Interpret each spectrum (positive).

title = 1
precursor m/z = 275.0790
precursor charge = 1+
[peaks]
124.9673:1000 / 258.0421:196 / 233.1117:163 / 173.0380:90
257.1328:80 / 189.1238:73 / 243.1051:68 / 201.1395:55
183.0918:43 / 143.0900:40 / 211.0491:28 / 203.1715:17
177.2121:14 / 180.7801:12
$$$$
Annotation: Composition C15H12N2NaO2+; not identified further. This ion alone may not settle the call. Much of the strong signal is not assigned to this ion. RT 3.0 min.

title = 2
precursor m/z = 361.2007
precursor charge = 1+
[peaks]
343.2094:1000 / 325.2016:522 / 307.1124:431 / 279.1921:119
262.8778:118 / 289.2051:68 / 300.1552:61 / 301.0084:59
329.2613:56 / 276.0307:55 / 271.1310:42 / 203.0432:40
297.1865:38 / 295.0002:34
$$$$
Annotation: Tentative composition C21H29O5+. This ion alone may not settle the call. Much of the strong signal is not assigned to this ion. RT 3.0 min.

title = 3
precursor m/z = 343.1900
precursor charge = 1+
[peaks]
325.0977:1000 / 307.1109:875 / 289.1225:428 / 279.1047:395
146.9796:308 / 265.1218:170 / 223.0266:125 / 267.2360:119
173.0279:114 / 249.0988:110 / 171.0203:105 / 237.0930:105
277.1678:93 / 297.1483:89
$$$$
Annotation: Composition C21H27O4+; not identified further. This scan alone may not settle the call. Much of the strong signal is not assigned to this ion. RT 3.0 min.

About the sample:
Sample origin: Homo sapiens
Acquired on: LTQ Velos ETD
Material: blood plasma
Method: LC-MS/MS lipidomics positive mode
Clinical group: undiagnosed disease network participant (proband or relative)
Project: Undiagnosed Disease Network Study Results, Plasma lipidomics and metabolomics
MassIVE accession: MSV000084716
